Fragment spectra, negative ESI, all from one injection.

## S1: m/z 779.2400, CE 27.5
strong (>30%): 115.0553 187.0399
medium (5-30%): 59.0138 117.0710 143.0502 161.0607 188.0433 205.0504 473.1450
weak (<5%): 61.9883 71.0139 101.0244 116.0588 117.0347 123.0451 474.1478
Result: [M-H]- of C36H44O19; a weak lead is CC(=O)OCC1OC(OC(CC(=O)O)(Cc2ccccc2)C(=O)OCc2ccc(OC3OC(CO)C(O)C(O)C3O)cc2)C(OC(C)=O)C(OC(C)=O)C1O or something close to it.
Peak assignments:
  59.0138 C2H3O2-
  115.0553 C9H7-
  117.0710 C9H9-
  143.0502 C10H7O-
  161.0607 C10H9O2-
  187.0399 C11H7O3-
  205.0504 C11H9O4-

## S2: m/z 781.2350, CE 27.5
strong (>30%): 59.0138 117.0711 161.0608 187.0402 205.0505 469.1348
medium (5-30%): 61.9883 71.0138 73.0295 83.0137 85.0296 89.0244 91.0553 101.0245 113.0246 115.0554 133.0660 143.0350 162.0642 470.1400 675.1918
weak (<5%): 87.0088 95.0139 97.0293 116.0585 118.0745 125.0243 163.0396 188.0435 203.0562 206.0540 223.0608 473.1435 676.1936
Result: Small ions: 117.0711 C9H9-, 115.0554 C9H7-, 113.0246 C5H5O3-, 101.0245 C4H5O3-, 91.0553 C7H7-, 89.0244 C3H5O3-, 85.0296 C4H5O2-, 83.0137 C4H3O2-, 73.0295 C3H5O2-, 71.0138 C3H3O2-, 59.0138 C2H3O2-. Often a marker: 113.0246 (hexuronic acid or hexose fragment); isomers are possible.

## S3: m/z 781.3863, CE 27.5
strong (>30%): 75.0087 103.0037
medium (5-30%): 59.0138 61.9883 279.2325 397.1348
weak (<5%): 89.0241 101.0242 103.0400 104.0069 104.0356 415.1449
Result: Small ions: 103.0037 C3H3O4-, 75.0087 C2H3O3-, 59.0138 C2H3O2-.

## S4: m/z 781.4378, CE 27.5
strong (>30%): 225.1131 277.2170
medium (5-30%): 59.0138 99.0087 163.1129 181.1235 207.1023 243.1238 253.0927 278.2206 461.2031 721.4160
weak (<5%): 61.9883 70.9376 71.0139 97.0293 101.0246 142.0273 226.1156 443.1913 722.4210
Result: Best ion formula, uncertain: C41H65O14-.

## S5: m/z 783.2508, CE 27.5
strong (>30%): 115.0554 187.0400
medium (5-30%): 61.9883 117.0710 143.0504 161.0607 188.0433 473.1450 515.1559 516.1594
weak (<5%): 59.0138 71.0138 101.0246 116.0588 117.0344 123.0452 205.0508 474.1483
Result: Best ion formula, uncertain: C39H43O17-.
Peak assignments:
  59.0138 C2H3O2-
  115.0554 C9H7-
  117.0710 C9H9-
  143.0504 C10H7O-
  161.0607 C10H9O2-
  187.0400 C11H7O3-
  205.0508 C11H9O4-
  515.1559 C26H27O11-

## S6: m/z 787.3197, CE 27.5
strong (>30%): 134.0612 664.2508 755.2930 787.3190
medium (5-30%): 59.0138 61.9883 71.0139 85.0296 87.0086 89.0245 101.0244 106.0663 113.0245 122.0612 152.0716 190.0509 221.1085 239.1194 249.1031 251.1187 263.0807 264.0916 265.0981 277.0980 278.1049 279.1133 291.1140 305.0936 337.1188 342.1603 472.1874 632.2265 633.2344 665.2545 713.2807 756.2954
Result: Best ion formula, uncertain: C41H47N4O12-.
Peak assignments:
  59.0138 C2H3O2-
  71.0139 C3H3O2-
  85.0296 C4H5O2-
  87.0086 C3H3O3-
  89.0245 C3H5O3-
  101.0244 C4H5O3-
  106.0663 C7H8N-
  113.0245 C5H5O3-
  122.0612 C7H8NO-
  134.0612 C8H8NO-
  152.0716 C8H10NO2-
  190.0509 C10H8NO3-
  221.1085 C15H13N2-
  239.1194 C15H15N2O-
  249.1031 C16H13N2O-
  251.1187 C16H15N2O-
  265.0981 C16H13N2O2-
  277.0980 C17H13N2O2-
  278.1049 C14H16NO5-
  291.1140 C18H15N2O2-
  305.0936 C18H13N2O3-
  632.2265 C33H34N3O10- (loss of C8H13NO2)
  664.2508 C34H38N3O11- (loss of C7H9NO)
  755.2930 C40H43N4O11- (loss of CH4O)
  787.3190 C41H47N4O12- (precursor)

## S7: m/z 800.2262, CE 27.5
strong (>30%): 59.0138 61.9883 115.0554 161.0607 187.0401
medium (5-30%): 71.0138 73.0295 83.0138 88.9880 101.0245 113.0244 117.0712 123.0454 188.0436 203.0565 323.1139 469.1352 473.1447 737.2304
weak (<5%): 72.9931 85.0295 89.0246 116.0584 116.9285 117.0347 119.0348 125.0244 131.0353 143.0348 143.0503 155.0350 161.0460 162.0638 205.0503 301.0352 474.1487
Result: Small ions: 123.0454 C7H7O2-, 117.0712 C9H9-, 115.0554 C9H7-, 113.0244 C5H5O3-, 101.0245 C4H5O3-, 83.0138 C4H3O2-, 73.0295 C3H5O2-, 71.0138 C3H3O2-, 59.0138 C2H3O2-.

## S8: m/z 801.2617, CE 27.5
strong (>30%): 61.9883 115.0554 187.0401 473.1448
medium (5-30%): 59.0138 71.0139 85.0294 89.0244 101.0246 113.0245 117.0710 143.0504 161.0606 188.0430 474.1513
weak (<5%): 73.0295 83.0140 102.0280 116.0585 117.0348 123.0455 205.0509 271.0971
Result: Small ions: 117.0710 C9H9-, 115.0554 C9H7-, 113.0245 C5H5O3-, 101.0246 C4H5O3-, 89.0244 C3H5O3-, 85.0294 C4H5O2-, 71.0139 C3H3O2-, 59.0138 C2H3O2-.

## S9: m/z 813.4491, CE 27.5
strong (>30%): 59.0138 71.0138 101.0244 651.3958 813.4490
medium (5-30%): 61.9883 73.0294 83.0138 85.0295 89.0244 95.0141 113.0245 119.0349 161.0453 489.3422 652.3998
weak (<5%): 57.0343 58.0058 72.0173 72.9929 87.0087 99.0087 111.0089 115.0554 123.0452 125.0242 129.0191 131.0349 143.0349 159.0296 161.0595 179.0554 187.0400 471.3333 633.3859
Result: Precursor loses C6H10O5 to 651.3958. Small ions: 113.0245 C5H5O3-, 111.0089 C5H3O3-, 101.0244 C4H5O3-, 99.0087 C4H3O3-, 95.0141 C5H3O2-, 89.0244 C3H5O3-, 87.0087 C3H3O3-, 85.0295 C4H5O2-, 83.0138 C4H3O2-, 73.0294 C3H5O2-, 72.9929 C2HO3-, 71.0138 C3H3O2-, 59.0138 C2H3O2-, 57.0343 C3H5O-. Often a marker: 113.0245 (hexuronic acid or hexose fragment), 89.0244 (lactate); isomers are possible.

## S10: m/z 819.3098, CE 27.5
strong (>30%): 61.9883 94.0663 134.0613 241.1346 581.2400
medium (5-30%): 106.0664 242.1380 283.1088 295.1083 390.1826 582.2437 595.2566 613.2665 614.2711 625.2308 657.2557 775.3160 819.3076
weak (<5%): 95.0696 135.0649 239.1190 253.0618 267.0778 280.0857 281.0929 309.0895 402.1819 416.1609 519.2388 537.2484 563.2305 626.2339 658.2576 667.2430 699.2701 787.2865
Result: Best ion formula, uncertain: C41H47N4O14-.
Peak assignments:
  94.0663 C6H8N-
  106.0664 C7H8N-
  134.0613 C8H8NO-
  241.1346 C15H17N2O-
  283.1088 C16H15N2O3-
  390.1826 C23H24N3O3-
  537.2484 C26H37N2O10-
  581.2400 C32H37O10-
  819.3076 C41H47N4O14- (precursor)

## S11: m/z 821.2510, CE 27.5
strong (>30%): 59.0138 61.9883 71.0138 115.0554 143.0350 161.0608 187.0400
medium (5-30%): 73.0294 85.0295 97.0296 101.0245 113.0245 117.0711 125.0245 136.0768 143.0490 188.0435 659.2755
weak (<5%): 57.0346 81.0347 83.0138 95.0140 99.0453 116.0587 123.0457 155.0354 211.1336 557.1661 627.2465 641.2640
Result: Small ions: 136.0768 C8H10NO-, 125.0245 C6H5O3-, 117.0711 C9H9-, 115.0554 C9H7-, 113.0245 C5H5O3-, 101.0245 C4H5O3-, 97.0296 C5H5O2-, 85.0295 C4H5O2-, 73.0294 C3H5O2-, 71.0138 C3H3O2-, 59.0138 C2H3O2-. Often a marker: 113.0245 (hexuronic acid or hexose fragment); isomers are possible.

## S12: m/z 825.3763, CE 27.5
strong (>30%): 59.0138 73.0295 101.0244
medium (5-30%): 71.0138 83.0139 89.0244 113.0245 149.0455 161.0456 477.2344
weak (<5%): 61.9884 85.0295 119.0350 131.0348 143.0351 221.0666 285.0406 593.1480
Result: Small ions: 113.0245 C5H5O3-, 101.0244 C4H5O3-, 89.0244 C3H5O3-, 83.0139 C4H3O2-, 73.0295 C3H5O2-, 71.0138 C3H3O2-, 59.0138 C2H3O2-.

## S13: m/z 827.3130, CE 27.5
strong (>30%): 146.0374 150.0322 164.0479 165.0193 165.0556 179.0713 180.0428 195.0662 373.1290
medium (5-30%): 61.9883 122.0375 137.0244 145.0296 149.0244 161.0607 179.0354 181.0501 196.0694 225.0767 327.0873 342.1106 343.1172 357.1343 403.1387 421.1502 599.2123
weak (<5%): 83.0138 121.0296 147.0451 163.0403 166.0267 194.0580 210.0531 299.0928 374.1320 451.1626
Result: Small ions: 165.0193 C8H5O4-, 149.0244 C8H5O3-, 137.0244 C7H5O3-.

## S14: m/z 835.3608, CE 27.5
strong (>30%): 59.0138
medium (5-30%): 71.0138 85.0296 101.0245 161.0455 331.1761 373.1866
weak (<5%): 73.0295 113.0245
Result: Best ion formula, uncertain: C38H59O20-.
Peak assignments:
  59.0138 C2H3O2-
  71.0138 C3H3O2-
  73.0295 C3H5O2-
  85.0296 C4H5O2-
  101.0245 C4H5O3-
  113.0245 C5H5O3-
  161.0455 C6H9O5-
  331.1761 C16H27O7-
  373.1866 C18H29O8-

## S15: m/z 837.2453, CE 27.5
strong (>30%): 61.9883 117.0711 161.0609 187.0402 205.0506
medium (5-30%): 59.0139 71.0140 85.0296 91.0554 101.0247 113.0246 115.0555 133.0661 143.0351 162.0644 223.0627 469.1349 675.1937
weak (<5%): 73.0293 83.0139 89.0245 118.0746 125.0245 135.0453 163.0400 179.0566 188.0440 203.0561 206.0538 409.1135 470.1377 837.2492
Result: Ion formula C38H45O21-; adduct and structure open.
Peak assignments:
  59.0139 C2H3O2-
  71.0140 C3H3O2-
  85.0296 C4H5O2-
  89.0245 C3H5O3-
  91.0554 C7H7-
  101.0247 C4H5O3-
  113.0246 C5H5O3-
  115.0555 C9H7-
  117.0711 C9H9-
  133.0661 C9H9O-
  143.0351 C6H7O4-
  161.0609 C10H9O2-
  163.0400 C9H7O3-
  187.0402 C11H7O3-
  205.0506 C11H9O4-
  223.0627 C11H11O5-
  469.1349 C21H25O12-
  675.1937 C32H35O16- (loss of C6H10O5)
  837.2492 C38H45O21- (precursor)

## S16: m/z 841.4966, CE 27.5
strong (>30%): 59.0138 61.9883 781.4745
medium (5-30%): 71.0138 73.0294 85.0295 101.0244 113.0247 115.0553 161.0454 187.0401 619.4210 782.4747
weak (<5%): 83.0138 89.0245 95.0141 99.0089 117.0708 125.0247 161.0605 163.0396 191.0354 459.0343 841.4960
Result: Best ion formula, uncertain: C44H73O15-.
Peak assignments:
  59.0138 C2H3O2-
  71.0138 C3H3O2-
  73.0294 C3H5O2-
  85.0295 C4H5O2-
  89.0245 C3H5O3-
  101.0244 C4H5O3-
  113.0247 C5H5O3-
  115.0553 C9H7-
  161.0454 C6H9O5-
  187.0401 C11H7O3-
  781.4745 C42H69O13- (loss of C2H4O2)
  841.4960 C44H73O15- (precursor)

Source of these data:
Study organism: Arundina graminifolia
MS platform: Q Exactive
Study: Reference metabolome of Arundina graminifolia, several tissues, redundant spectra removed
